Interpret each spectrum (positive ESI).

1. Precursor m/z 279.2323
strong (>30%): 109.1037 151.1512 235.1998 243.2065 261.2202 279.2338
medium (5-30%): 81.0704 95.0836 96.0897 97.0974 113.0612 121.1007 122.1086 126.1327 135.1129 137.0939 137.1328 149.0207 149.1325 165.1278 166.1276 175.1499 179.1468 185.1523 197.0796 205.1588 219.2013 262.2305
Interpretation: Fragment formulas: 261.2202 C18H29O+, 205.1588 C14H21O+, 165.1278 C11H17O+, 149.1325 C11H17+, 137.1328 C10H17+, 121.1007 C9H13+. Composition C18H31O2+; not identified further. Some main peaks are unassigned, so the spectrum may be mixed. Elutes at 7.1 min.

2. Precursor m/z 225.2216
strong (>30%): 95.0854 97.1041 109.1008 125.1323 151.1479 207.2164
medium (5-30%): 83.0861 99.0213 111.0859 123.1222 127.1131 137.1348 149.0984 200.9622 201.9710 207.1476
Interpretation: C15H29O+; most likely C15H28O as [M+H]+. No structure assigned. Elutes at 7.3 min.
Ranked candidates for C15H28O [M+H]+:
- 0.14 CC(C)C1CCC2(C)CCCC(C)(O)C2C1
- 0.86 other

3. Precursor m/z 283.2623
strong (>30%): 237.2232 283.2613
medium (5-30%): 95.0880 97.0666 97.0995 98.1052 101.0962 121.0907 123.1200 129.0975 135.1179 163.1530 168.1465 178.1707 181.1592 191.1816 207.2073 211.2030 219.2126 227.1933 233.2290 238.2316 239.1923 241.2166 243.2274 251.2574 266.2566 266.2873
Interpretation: Losses from the precursor: C3H6 to 241.2166. Composition C18H35O2+; not identified further. Elutes at 7.1 min.

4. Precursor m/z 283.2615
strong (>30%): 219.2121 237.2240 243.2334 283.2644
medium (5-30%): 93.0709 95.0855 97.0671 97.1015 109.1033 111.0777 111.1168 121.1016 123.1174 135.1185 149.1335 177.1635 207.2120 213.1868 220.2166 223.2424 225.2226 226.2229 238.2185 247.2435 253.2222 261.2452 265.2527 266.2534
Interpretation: Losses from the precursor: H2O to 265.2527. Composition C18H35O2+; not identified further. Elutes at 7.2 min.

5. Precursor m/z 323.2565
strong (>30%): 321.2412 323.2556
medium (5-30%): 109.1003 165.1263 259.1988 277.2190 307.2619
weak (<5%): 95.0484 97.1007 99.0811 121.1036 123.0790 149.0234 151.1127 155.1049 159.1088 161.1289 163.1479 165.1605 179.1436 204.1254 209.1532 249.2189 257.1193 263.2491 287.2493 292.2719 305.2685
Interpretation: Peaks explained: 165.1263 C11H17O+, 109.1003 C8H13+, 97.1007 C7H13+. C20H35O3+; most likely C20H34O3 as [M+H]+. No structure assigned. Elutes at 7.2 min.

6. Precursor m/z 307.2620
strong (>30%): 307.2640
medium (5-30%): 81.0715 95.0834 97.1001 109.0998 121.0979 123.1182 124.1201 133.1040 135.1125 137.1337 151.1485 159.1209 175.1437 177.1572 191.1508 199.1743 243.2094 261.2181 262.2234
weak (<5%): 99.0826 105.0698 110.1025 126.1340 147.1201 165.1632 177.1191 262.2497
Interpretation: Peaks explained: 243.2094 C18H27+, 109.0998 C8H13+. Composition C20H35O2+; not identified further. Elutes at 7.2 min.

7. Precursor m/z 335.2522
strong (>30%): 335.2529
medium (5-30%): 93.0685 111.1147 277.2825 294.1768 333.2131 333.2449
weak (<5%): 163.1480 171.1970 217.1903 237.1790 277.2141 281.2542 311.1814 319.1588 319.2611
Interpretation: Best ion formula, uncertain: C19H36NaO3+. This ion alone may not settle the call. Elutes at 7.2 min.

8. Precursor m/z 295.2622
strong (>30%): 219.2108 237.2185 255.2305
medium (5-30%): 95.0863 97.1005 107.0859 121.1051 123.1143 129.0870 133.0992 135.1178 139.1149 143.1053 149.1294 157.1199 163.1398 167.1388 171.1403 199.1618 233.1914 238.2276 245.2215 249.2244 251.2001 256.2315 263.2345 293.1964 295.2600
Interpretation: Composition C19H35O2+; not identified further. This scan alone may not settle the call. Elutes at 7.2 min.

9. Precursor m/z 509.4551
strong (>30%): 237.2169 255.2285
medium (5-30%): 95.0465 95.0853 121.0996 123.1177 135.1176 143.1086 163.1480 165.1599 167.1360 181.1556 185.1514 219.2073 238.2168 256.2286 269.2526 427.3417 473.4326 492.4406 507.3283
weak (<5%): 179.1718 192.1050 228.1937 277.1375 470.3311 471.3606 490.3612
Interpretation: Composition C32H61O4+; not identified further. This ion alone may not settle the call. Some main peaks are unassigned, so the spectrum may be mixed. Elutes at 7.2 min.

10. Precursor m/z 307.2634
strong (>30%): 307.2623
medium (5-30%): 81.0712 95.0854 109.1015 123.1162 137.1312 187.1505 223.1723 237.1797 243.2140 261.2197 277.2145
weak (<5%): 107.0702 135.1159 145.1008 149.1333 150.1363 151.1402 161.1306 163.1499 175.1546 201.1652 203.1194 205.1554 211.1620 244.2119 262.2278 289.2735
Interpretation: Fragments: 261.2197 C18H29O+, 109.1015 C8H13+, 95.0854 C7H11+. A weak lead: FA 18:3 ethyl ester, C20H34O2, [M+H]+. Elutes at 7.1 min.

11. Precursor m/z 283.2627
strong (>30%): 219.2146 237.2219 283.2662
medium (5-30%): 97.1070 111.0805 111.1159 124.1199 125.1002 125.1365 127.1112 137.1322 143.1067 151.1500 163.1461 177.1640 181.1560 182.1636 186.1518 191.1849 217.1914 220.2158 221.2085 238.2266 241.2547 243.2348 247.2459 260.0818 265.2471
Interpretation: Losses from the precursor: C2H6O to 237.2219. By mass alone: 137.1322 C10H17+, 111.1159 C8H15+. Elutes at 7.2 min.

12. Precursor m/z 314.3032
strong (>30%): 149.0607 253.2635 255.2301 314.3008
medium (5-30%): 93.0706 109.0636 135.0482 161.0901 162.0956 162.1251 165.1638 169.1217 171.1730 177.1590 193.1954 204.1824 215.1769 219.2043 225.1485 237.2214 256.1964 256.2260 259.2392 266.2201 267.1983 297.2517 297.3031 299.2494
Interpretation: Losses from the precursor: C3H9N to 255.2301. By mass alone: 93.0706 C7H9+. Elutes at 7.2 min.

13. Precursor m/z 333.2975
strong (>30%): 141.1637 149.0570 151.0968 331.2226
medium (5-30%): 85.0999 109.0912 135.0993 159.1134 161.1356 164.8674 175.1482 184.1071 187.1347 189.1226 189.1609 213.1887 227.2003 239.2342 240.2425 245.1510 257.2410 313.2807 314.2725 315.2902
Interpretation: Best ion formula, uncertain: C19H41O4+. This scan alone may not settle the call. Elutes at 7.1 min.

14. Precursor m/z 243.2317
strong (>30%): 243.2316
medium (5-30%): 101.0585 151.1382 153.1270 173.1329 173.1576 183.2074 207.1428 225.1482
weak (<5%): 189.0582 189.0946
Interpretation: Composition C15H31O2+; not identified further. This scan alone may not settle the call. Elutes at 7.1 min.

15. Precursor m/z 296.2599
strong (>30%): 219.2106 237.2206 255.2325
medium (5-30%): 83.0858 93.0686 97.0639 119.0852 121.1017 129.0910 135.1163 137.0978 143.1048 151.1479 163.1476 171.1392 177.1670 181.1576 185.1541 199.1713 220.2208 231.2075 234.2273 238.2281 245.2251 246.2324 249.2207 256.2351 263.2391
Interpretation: Best ion formula, uncertain: C18H34NO2+. This scan alone may not settle the call. Elutes at 7.2 min.

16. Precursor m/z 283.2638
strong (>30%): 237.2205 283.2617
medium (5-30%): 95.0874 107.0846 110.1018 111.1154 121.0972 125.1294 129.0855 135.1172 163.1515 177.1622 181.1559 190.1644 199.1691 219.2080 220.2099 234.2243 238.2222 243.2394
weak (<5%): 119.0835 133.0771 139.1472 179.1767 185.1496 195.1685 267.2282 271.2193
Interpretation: Probably FA 16:1 ethyl ester, C18H34O2, as [M+H]+. Elutes at 7.1 min.

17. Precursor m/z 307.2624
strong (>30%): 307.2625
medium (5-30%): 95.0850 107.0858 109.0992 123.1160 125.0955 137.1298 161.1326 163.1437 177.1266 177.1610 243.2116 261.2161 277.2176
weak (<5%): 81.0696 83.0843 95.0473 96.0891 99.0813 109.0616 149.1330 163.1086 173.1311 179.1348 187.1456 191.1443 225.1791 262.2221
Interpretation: Peaks explained: 243.2116 C18H27+, 95.0850 C7H11+. A weak lead: FA 18:3 ethyl ester, C20H34O2, [M+H]+. Elutes at 7.1 min.

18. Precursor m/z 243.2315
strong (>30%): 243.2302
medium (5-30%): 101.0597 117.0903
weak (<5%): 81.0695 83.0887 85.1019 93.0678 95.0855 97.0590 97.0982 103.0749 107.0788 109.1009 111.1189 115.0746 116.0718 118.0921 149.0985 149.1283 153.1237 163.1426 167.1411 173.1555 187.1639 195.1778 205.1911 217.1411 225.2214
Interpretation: Losses from the precursor: H2O to 225.2214. C15H31O2+; most likely C15H30O2 as [M+H]+. No structure assigned. Elutes at 7.2 min.
Ranked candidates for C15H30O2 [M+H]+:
- 0.49 Methyl tetradecanoate, CCCCCCCCCCCCCC(=O)OC
- 0.51 other

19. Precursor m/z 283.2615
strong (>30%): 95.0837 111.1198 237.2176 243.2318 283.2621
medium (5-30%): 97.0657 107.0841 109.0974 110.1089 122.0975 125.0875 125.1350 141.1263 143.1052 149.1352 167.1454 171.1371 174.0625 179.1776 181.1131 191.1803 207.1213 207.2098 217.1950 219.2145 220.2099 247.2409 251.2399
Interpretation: Losses from the precursor: 2 H2O to 247.2409. Fragments: 247.2409 C18H31+, 243.2318 C15H31O2+, 207.2098 C15H27+. Best ion formula, uncertain: C18H35O2+. Elutes at 7.1 min.

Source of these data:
Organism: Homo sapiens
MS platform: maXis
Study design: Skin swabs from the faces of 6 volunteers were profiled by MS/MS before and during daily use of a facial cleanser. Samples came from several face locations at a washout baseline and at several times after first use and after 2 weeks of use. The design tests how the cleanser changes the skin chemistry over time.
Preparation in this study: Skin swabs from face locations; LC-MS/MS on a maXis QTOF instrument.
Material: facial skin swab
Time: day 1, 24 hours after first use
Treatment: Colgate facial cleanser
Data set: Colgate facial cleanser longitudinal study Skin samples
